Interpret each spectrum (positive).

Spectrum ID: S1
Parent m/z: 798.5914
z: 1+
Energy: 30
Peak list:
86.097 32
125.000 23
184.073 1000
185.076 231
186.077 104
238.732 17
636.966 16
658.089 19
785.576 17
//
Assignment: Ion formula probably C45H83NO8P+. Observed at 628 s.

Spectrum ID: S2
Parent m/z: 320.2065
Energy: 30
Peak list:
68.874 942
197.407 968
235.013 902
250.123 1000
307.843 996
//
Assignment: Ion formula probably C15H30NO6+. Another ion of the same compound would help confirm this. Much of the strong signal is not assigned to this ion. Observed at 612 s.

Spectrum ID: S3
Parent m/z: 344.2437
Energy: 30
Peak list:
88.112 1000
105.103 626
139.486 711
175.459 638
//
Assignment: Ion formula probably C18H34NO5+. A better scan would help confirm this. Much of the strong signal is not assigned to this ion. The spectrum may be mixed. Observed at 595 s.

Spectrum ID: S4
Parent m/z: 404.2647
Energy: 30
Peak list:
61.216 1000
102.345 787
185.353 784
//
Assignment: Ion formula probably C20H38NO7+. Another ion of the same compound would help confirm this. Much of the strong signal is not assigned to this ion. Observed at 625 s.

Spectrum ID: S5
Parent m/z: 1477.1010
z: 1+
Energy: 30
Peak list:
184.073 1000 C5H15NO4P+
185.077 49
517.093 55
902.869 46
//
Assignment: Ion formula probably C80H156N3O16P2+. Observed at 636 s.

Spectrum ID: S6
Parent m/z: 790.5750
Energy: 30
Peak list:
86.096 26
95.086 33
108.905 22
109.101 23
135.117 28
148.152 18
184.052 37
184.073 1000 C5H15NO4P+
297.878 21
363.292 33
365.304 39
649.521 141
790.564 25 precursor
//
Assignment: Likely the lipid PC O-38:7 (C46H80NO7P, [M+H]+). Estimated probability 0.89. The spectrum may be mixed. Observed at 630 s.

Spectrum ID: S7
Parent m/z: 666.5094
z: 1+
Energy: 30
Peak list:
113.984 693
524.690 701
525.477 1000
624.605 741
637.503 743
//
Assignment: Likely inorganic or metal-containing ion. Estimated probability 0.65. Observed at 645 s.

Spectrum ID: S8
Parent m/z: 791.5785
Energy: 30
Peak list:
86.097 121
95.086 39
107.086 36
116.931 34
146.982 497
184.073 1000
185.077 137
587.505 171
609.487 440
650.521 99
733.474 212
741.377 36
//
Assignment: Likely the lipid PC O-38:7 (C46H80NO7P, [M+H]+). The selected precursor is its M+1 isotope peak. Estimated probability 0.88. The spectrum may be mixed. Observed at 630 s.

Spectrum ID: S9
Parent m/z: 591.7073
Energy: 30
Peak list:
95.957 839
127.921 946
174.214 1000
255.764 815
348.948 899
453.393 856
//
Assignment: Likely inorganic or metal-containing ion. Estimated probability 0.65. Observed at 612 s.

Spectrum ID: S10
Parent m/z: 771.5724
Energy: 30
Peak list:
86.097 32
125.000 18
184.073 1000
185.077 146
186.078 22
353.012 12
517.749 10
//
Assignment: Ion formula probably C43H81NO8P+. Observed at 589 s.

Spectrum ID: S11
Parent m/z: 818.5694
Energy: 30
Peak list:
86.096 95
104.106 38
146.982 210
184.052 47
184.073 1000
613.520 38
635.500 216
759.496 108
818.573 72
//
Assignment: Neutral losses: C3H9N to 759.496. By mass alone: 86.096 C5H12N+. Observed at 630 s.

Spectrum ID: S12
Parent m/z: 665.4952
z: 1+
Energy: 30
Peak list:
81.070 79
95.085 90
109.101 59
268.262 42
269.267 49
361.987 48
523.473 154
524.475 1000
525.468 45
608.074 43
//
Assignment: Composition C35H71NO8P+; not identified further. The selected precursor is its M+1 isotope peak. Observed at 621 s.

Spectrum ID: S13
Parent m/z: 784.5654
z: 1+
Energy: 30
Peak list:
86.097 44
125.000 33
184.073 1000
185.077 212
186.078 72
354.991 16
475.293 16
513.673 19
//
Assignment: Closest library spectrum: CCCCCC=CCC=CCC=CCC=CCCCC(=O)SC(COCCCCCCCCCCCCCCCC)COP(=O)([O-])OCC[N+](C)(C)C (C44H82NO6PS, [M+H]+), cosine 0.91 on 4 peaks; too weak to name it. Observed at 572 s.

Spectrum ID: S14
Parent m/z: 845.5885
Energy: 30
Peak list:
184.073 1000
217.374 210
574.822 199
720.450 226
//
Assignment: Ion formula probably C49H83NO8P+. Observed at 572 s.

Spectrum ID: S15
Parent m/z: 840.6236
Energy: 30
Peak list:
161.247 179
165.476 182
184.073 1000 C5H15NO4P+
259.100 168
294.962 177
//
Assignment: Ion formula probably C46H87N3O8P+. Another ion of the same compound would help confirm this. Estimated probability 0.72. Observed at 633 s.

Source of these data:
Sample origin: Caenorhabditis elegans
Instrument: Thermo Orbitrap ID-X Tribrid
This injection: time: day 1 adult; method: positive mode lipidomics, C18; material: whole worms (day 1 adults); medium: NGM plates with OP50, 51 mM NaCl; genotype: wild type; chromatography: Reversed phase; Thermo Accucore Vanquish C18+ UHPLC (100 x 2.1mm, 1.5um)
Project: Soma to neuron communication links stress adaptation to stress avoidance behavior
